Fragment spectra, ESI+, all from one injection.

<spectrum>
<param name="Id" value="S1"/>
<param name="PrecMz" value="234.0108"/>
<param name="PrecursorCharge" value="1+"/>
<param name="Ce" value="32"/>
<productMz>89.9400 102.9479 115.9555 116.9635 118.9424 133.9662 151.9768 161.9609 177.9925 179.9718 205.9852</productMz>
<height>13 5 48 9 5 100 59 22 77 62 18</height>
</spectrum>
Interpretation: Likely inorganic or metal-containing ion. (p = 0.80) The spectrum may be mixed. Observed at 67 s.

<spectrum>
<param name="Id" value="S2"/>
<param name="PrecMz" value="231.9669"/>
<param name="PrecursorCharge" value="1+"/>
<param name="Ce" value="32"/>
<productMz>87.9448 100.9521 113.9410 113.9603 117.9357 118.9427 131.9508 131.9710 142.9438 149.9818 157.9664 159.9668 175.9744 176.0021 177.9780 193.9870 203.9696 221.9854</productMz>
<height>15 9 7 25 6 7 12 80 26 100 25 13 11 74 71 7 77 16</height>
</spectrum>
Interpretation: Likely inorganic or metal-containing ion. (p = 0.80) The spectrum may be mixed. Observed at 67 s.

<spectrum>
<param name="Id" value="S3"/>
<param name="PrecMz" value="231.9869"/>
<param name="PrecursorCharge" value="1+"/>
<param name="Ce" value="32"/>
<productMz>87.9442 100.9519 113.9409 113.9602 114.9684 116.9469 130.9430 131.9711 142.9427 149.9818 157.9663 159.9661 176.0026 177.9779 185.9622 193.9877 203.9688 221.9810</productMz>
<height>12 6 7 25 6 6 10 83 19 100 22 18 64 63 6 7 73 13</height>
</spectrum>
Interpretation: Likely inorganic or metal-containing ion. (p = 0.80). Observed at 66 s.

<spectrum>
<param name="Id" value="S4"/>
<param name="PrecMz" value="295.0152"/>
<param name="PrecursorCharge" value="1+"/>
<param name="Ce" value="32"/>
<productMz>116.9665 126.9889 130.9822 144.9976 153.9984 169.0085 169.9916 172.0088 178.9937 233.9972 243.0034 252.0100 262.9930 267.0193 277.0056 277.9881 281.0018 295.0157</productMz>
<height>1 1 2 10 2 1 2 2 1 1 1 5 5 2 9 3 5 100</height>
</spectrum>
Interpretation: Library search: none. Formula: undetermined. Mass differences fit NH3 to 277.9881, H2O to 277.0056, CO to 267.0193, HNCO to 252.0100. Observed at 71 s.

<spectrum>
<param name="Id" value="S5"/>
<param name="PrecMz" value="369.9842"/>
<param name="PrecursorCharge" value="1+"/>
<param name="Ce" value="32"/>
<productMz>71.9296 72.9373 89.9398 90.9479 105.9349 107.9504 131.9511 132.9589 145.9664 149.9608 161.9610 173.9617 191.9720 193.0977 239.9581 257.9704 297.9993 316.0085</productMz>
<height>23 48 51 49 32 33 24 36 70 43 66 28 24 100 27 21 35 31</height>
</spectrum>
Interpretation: Likely inorganic or metal-containing ion. (p = 0.80). Observed at 72 s.

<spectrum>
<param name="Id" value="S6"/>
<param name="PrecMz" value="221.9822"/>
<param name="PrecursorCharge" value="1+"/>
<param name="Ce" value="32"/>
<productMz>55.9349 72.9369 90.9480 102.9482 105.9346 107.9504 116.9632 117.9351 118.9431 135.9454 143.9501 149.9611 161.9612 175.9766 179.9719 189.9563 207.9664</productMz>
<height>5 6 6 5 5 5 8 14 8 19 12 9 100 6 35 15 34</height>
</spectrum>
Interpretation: Likely inorganic or metal-containing ion. (p = 0.80). Observed at 68 s.

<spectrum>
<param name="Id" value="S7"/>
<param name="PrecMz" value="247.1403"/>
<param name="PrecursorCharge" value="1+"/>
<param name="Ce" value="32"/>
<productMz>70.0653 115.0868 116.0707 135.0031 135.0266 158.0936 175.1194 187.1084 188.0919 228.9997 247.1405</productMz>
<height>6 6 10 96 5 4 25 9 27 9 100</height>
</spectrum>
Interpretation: Likely formula C9H18N4O4 ([M+H]+, ion C9H19N4O4+). The spectrum may be mixed. Observed at 68 s.

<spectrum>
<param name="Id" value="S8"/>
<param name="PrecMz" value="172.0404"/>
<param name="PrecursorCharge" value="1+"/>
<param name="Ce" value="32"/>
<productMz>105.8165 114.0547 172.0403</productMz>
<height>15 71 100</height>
<label>"" "C5H8NO2+ loss of H3NaS" "C5H11NNaO2S+ (precursor)"</label>
</spectrum>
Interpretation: Composition C5H11NNaO2S+; not identified further. Another ion of the same compound would help confirm this. (p = 0.98). Observed at 66 s.

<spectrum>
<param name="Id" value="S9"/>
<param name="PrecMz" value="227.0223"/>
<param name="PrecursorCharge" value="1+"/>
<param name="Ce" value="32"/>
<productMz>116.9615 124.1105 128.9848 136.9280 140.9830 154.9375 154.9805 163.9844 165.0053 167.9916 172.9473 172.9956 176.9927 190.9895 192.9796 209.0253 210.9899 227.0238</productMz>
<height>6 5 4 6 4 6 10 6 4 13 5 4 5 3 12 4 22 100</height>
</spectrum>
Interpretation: Likely inorganic or metal-containing ion. (p = 0.80) The spectrum may be mixed. Observed at 67 s.

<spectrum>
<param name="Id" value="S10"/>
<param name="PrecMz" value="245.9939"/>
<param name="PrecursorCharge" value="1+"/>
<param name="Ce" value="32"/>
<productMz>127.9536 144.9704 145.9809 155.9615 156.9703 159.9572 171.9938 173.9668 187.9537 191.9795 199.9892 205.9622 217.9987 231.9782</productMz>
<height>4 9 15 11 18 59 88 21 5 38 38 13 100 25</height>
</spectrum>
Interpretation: Likely inorganic or metal-containing ion. (p = 0.80). Observed at 66 s.

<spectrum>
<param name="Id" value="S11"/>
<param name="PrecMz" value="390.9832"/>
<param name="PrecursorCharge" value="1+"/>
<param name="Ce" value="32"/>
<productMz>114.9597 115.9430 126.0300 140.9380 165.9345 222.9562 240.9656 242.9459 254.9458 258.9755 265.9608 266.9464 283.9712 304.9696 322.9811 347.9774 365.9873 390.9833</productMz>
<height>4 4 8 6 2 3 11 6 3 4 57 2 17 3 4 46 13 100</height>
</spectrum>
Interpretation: Likely inorganic or metal-containing ion. (p = 0.80). Observed at 71 s.

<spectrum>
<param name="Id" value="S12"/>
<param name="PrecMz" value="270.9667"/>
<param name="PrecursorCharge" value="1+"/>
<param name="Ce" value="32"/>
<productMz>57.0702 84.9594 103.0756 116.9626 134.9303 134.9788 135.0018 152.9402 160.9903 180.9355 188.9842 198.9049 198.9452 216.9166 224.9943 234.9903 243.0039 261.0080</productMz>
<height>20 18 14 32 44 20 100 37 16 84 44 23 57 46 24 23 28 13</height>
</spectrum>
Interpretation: Likely inorganic or metal-containing ion. (p = 0.80). Observed at 68 s.

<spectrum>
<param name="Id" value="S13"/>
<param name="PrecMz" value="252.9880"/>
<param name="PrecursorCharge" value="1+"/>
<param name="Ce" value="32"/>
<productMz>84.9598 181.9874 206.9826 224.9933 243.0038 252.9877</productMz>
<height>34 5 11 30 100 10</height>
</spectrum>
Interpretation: Likely calcium adduct ion: CaC6H5N4O5+. (p = 0.62). Observed at 70 s.

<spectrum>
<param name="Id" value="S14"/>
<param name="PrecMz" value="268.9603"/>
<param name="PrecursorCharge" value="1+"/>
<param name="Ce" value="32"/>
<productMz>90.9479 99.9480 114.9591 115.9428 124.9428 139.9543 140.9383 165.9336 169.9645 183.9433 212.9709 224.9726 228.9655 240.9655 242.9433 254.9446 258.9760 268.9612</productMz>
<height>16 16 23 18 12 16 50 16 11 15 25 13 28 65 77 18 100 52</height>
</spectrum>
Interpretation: Likely inorganic or metal-containing ion. (p = 0.80). Observed at 71 s.

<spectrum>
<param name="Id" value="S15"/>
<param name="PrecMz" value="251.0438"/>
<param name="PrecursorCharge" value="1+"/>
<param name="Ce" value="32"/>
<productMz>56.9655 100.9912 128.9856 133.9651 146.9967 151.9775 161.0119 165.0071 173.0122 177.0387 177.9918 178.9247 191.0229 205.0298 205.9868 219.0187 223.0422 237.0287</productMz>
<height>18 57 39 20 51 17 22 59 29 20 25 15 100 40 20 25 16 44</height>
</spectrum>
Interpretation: Likely calcium adduct ion: CaC8H14NO4Na+. (p = 0.53). Observed at 67 s.

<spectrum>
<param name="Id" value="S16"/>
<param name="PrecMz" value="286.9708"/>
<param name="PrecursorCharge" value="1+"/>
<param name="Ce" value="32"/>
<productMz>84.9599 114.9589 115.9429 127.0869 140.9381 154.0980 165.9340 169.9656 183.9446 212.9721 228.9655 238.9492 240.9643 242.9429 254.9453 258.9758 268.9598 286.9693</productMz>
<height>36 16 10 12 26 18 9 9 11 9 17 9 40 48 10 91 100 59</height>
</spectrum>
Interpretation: Likely inorganic or metal-containing ion. (p = 0.80). Observed at 72 s.

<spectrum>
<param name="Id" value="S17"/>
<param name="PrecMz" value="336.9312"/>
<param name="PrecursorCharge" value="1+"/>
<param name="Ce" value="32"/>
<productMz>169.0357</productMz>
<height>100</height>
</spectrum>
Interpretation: Likely inorganic or metal-containing ion. A better scan would help confirm this. (p = 0.78). Observed at 70 s.

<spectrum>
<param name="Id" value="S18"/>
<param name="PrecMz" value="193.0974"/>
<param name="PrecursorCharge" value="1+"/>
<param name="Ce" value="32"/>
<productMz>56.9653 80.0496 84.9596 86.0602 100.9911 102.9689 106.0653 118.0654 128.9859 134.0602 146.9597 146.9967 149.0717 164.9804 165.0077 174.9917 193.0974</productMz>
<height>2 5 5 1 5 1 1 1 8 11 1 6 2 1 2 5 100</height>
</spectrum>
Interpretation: Tentatively 3-Hydroxycotinine, CN1C(=O)C(O)CC1c1cccnc1 (C10H12N2O2, [M+H]+). The spectrum may be mixed. Observed at 69 s.

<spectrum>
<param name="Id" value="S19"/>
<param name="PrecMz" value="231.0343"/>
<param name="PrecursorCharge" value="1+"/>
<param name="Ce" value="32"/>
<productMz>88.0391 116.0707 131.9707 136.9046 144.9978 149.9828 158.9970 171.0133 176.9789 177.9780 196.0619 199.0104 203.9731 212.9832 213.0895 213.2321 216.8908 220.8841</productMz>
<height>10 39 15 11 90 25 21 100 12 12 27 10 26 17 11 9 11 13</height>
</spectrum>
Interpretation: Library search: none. Formula: undetermined. Mass differences fit C2H4O2 to 171.0133. Observed at 67 s.

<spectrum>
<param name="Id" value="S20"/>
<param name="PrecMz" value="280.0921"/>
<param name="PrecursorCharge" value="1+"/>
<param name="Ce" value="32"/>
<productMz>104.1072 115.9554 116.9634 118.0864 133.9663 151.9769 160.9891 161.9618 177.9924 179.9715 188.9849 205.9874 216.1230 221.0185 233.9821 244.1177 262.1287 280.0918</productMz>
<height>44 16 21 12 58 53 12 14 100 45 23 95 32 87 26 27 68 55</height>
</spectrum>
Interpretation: Ion formula probably C8H20NNaO6P+. This spectrum alone may not be enough to confirm it. Much of the strong signal is not assigned to this ion. The spectrum may be mixed. Observed at 67 s.

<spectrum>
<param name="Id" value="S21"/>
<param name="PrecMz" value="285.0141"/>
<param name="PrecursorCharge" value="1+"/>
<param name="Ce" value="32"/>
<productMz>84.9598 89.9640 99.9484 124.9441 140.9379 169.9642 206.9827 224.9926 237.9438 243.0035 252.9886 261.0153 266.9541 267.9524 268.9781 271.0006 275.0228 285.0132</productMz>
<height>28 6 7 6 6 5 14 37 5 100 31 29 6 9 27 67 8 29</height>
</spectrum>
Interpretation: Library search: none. Formula: undetermined. Mass differences fit CH4O to 252.9886, C2H2O to 243.0035, C2H4O2 to 224.9926. Observed at 71 s.

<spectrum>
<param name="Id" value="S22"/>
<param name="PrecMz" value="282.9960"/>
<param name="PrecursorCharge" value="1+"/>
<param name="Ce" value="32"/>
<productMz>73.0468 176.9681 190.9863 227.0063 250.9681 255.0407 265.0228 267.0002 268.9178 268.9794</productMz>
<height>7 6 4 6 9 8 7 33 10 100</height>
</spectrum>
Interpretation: Likely inorganic or metal-containing ion. (p = 0.80) The spectrum may be mixed. Observed at 68 s.

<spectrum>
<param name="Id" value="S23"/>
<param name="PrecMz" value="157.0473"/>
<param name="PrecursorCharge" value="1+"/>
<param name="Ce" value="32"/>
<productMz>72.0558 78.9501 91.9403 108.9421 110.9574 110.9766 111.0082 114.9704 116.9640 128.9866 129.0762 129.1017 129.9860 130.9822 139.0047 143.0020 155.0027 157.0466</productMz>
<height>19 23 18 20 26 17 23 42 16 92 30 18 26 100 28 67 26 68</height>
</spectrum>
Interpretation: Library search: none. Formula: undetermined. By mass alone: 111.0082 C5H3O3+. Observed at 69 s.

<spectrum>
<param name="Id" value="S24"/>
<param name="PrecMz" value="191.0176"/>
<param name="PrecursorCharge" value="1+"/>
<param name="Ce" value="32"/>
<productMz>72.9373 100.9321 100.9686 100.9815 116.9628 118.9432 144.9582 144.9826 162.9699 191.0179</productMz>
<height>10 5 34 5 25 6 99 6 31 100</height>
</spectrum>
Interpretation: Composition C5H4N4NaO3+; not identified further. Another ion of the same compound would help confirm this. Much of the strong signal is not assigned to this ion. Observed at 71 s.

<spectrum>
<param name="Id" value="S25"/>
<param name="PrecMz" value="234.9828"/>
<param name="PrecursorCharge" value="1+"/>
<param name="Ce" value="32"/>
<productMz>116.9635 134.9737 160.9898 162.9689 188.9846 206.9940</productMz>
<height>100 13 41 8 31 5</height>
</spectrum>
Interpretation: Likely inorganic or metal-containing ion. (p = 0.65) The spectrum may be mixed. Observed at 67 s.

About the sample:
Species: Homo sapiens
MS platform: Thermo Q Exactive HF-X Orbitrap
Run type: standard
Material: NIST SRM 1950 blood plasma
This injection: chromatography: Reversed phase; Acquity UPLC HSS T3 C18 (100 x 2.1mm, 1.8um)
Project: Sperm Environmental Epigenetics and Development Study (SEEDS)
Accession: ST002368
